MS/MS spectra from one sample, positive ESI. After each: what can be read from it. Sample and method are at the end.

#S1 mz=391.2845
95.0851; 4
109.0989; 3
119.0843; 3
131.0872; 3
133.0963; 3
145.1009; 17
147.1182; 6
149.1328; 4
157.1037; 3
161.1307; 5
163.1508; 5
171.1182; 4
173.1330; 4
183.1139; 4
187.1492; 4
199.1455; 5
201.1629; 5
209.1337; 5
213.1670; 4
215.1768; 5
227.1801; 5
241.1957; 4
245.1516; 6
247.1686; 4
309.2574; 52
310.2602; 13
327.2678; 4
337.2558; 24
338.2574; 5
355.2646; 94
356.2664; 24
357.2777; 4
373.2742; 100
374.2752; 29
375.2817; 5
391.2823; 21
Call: Tentatively 12-Ketolithocholic acid, CC(CCC(=O)O)C1CCC2C3CCC4CC(O)CCC4(C)C3CC(=O)C12C (C24H38O4, [M+H]+). Estimated probability 0.60. Eluted at 304 s.
Assigned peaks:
391.2823 C24H39O4+ precursor
373.2742 C24H37O3+
355.2646 C24H35O2+
327.2678 C23H35O+
309.2574 C23H33+
227.1801 C17H23+
209.1337 C16H17+
201.1629 C15H21+
187.1492 C14H19+
173.1330 C13H17+
149.1328 C11H17+
145.1009 C11H13+
Possible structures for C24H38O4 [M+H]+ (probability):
60% 12-Ketolithocholic acid, CC(CCC(=O)O)C1CCC2C3CCC4CC(O)CCC4(C)C3CC(=O)C12C
7% CC(CCC(=O)O)C1CCC2C3CCC4CCCCC4(C)C3C(=O)C(O)C12C
4% 3beta-Hydroxy-11-oxo-5beta-cholan-24-oic Acid, CC(CCC(=O)O)C1CCC2C3CCC4CC(O)CCC4(C)C3C(=O)CC12C
4% 3a,7k-chenodeoxy-cholic-acid, CC(CCC(=O)O)C1CCC2C3C(=O)CC4CC(O)CCC4(C)C3CCC12C
4% 7beta-Hydroxy-12-oxo-5beta-cholan-24-oic Acid, CC(CCC(=O)O)C1CCC2C3C(O)CC4CCCCC4(C)C3CC(=O)C12C
21% other

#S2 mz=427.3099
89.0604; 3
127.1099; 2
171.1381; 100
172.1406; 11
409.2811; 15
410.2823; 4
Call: Ranked ion formulas (unconfirmed): C22H43N4O2S+ (64% of fragment height). Eluted at 293 s.

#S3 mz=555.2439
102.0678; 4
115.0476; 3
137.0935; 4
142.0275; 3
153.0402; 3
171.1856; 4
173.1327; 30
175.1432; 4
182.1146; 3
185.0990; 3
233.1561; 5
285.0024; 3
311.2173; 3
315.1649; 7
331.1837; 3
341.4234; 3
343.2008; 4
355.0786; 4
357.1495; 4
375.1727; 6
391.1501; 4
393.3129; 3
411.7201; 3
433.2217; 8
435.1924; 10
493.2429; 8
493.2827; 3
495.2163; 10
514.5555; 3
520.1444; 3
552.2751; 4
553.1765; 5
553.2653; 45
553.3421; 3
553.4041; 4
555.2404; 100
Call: Ion formula probably C25H40NaO12+. A better scan would help confirm this. Eluted at 305 s.

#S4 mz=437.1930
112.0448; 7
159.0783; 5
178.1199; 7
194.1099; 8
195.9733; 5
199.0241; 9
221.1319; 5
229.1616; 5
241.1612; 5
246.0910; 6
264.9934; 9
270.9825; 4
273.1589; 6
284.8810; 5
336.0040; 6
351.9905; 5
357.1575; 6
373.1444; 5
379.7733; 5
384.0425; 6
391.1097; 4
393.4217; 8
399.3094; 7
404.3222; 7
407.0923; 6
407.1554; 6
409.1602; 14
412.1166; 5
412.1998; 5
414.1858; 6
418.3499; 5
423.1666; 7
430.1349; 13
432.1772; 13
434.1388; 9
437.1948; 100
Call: Ion formula probably C24H30NaO6+. Eluted at 311 s.

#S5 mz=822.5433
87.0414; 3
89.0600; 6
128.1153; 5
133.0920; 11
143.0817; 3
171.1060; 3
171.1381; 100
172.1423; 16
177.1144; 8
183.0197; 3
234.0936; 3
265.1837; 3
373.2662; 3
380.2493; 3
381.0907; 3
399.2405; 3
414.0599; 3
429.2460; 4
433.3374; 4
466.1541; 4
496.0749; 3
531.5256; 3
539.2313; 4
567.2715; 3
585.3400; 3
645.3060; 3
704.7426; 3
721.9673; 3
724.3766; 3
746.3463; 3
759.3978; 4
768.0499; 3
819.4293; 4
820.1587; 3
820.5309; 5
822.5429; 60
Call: Tentatively CCCCCCCC(=O)OCCOCCOCCOCCOCCOCCOCCOCCOCCOCCOCCOCCOCCOCCOCCO (C38H76O17, [M+NH4]+). Class: Fatty Acyls. A better scan would help confirm this. Estimated probability 0.69. Eluted at 303 s.
Assigned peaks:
822.5429 C38H80NO17+ precursor
171.1381 C10H19O2+
89.0600 C4H9O2+
Possible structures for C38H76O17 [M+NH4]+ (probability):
69% CCCCCCCC(=O)OCCOCCOCCOCCOCCOCCOCCOCCOCCOCCOCCOCCOCCOCCOCCO
3% CCCCC(CC)C(=O)OCCOCCOCCOCCOCCOCCOCCOCCOCCOCCOCCOCCOCCOCCOCCO
28% other

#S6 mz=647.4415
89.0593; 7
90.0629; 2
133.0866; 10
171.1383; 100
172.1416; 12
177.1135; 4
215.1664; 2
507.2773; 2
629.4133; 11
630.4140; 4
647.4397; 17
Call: By mass alone: 171.1383 C10H19O2+, 133.0866 C6H13O3+, 89.0593 C4H9O2+. Eluted at 300 s.

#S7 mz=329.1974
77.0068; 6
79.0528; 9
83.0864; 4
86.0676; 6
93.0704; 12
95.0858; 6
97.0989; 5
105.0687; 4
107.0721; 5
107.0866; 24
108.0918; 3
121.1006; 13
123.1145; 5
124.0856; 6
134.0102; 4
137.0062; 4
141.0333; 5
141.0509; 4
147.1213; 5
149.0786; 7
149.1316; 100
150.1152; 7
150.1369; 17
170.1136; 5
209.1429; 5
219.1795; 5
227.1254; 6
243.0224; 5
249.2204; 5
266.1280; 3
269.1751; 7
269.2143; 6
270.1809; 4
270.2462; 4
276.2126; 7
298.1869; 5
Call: Likely formula C17H28O6 ([M+H]+, ion C17H29O6+). A better scan would help confirm this. Estimated probability 0.88. Eluted at 313 s.
Assigned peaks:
269.1751 C15H25O4+
149.1316 C11H17+
121.1006 C9H13+
95.0858 C7H11+
93.0704 C7H9+

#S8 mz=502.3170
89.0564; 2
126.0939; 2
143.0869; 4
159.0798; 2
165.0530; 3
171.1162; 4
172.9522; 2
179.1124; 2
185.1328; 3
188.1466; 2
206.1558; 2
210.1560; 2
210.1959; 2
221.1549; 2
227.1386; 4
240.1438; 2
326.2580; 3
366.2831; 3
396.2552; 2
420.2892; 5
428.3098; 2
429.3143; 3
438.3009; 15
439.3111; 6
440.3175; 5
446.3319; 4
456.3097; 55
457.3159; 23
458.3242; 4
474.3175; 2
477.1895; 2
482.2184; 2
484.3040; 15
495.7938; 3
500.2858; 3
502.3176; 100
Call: Ion formula probably C29H44NO6+. Estimated probability 0.84. Eluted at 310 s.
Assigned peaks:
502.3176 C29H44NO6+ precursor
484.3040 C29H42NO5+
458.3242 C28H44NO4+
456.3097 C28H42NO4+
440.3175 C28H42NO3+
438.3009 C28H40NO3+
420.2892 C28H38NO2+
396.2552 C25H34NO3+
240.1438 C9H22NO6+
221.1549 C14H21O2+
185.1328 C14H17+
171.1162 C13H15+
159.0798 C11H11O+

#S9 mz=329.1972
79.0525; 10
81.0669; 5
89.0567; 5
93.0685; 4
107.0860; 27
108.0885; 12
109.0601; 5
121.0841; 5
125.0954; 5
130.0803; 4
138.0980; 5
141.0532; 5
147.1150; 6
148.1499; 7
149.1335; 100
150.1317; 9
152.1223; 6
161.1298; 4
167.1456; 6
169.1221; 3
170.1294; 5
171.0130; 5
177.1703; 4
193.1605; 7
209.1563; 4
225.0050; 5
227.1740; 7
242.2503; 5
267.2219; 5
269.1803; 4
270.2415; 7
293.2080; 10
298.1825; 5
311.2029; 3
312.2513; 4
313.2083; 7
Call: Composition C17H29O6+; not identified further. A better scan would help confirm this. Eluted at 314 s.

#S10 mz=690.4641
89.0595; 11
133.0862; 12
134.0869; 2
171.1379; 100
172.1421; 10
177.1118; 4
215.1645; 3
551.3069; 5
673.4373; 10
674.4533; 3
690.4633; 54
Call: [M+NH4]+ of C32H64O14, probably CCCCCCCC(=O)OCCOCCOCCOCCOCCOCCOCCOCCOCCOCCOCCOCCO. Class: Fatty Acyls. Estimated probability 0.77. Eluted at 299 s.
Assigned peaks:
690.4633 C32H68NO14+ precursor
673.4373 C32H65O14+
171.1379 C10H19O2+
133.0862 C6H13O3+
89.0595 C4H9O2+
Possible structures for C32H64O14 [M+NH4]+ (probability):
77% CCCCCCCC(=O)OCCOCCOCCOCCOCCOCCOCCOCCOCCOCCOCCOCCO
23% other

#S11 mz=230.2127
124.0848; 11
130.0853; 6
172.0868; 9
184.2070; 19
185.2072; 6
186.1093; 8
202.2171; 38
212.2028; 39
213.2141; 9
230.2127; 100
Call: Ion formula probably C13H28NO2+. A better scan would help confirm this. Eluted at 310 s.

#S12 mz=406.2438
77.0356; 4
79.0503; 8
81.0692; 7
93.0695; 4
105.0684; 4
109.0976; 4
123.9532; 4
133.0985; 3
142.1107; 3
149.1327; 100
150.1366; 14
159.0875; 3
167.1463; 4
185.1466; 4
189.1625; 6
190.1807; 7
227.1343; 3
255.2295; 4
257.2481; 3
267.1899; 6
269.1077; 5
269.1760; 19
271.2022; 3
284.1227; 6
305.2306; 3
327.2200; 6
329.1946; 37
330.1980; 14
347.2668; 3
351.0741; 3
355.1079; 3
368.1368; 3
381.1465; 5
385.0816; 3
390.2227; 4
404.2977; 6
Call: Ion formula probably C19H36NO8+. A better scan would help confirm this. Estimated probability 0.83. Eluted at 313 s.
Assigned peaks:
329.1946 C17H29O6+
269.1760 C15H25O4+
190.1807 C10H24NO2+
149.1327 C11H17+
93.0695 C7H9+
81.0692 C6H9+

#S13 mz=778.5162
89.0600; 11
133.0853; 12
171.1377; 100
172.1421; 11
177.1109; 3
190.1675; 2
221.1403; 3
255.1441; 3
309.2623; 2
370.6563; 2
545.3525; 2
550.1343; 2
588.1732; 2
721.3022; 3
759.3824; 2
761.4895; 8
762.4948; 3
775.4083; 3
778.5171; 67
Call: Tentatively CCCCCCCC(=O)OCCOCCOCCOCCOCCOCCOCCOCCOCCOCCOCCOCCOCCOCCO (C36H72O16, [M+NH4]+). Estimated probability 0.70. Eluted at 302 s.
Assigned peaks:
778.5171 C36H76NO16+ precursor
761.4895 C36H73O16+
171.1377 C10H19O2+
133.0853 C6H13O3+
89.0600 C4H9O2+
Possible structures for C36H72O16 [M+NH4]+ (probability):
70% CCCCCCCC(=O)OCCOCCOCCOCCOCCOCCOCCOCCOCCOCCOCCOCCOCCOCCO
4% CCCCC(CC)C(=O)OCCOCCOCCOCCOCCOCCOCCOCCOCCOCCOCCOCCOCCOCCO
26% other

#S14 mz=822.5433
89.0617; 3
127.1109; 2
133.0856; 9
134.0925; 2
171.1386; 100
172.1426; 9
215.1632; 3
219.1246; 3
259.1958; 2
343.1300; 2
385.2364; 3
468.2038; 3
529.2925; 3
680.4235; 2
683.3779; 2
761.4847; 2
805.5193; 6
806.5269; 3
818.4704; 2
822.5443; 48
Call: [M+NH4]+ of C38H76O17, probably CCCCCCCC(=O)OCCOCCOCCOCCOCCOCCOCCOCCOCCOCCOCCOCCOCCOCCOCCO. Class: Fatty Acyls. Estimated probability 0.71. Eluted at 302 s.
Assigned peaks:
822.5443 C38H80NO17+ precursor
805.5193 C38H77O17+
171.1386 C10H19O2+
133.0856 C6H13O3+
Possible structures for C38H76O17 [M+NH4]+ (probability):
71% CCCCCCCC(=O)OCCOCCOCCOCCOCCOCCOCCOCCOCCOCCOCCOCCOCCOCCOCCO
4% CCCCC(CC)C(=O)OCCOCCOCCOCCOCCOCCOCCOCCOCCOCCOCCOCCOCCOCCOCCO
25% other

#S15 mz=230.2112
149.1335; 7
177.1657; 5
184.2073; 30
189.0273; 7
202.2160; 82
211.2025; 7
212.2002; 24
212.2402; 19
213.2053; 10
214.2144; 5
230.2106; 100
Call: Likely formula C13H27NO2 ([M+H]+, ion C13H28NO2+). A better scan would help confirm this. Estimated probability 0.87. Eluted at 312 s.
Assigned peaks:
230.2106 C13H28NO2+ precursor
212.2002 C13H26NO+
202.2160 C12H28NO+

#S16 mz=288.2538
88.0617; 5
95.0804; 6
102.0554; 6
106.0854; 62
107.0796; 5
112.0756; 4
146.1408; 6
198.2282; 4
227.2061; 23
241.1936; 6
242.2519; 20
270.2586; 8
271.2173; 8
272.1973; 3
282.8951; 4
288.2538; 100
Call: Composition C16H34NO3+; not identified further. A better scan would help confirm this. Eluted at 312 s.

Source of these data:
Organism or sample type: Homo sapiens
Instrument: maXis impact HD
Run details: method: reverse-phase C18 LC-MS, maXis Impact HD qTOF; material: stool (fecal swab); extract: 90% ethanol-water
Dataset: American Gut Phase 1 - Metabolomics
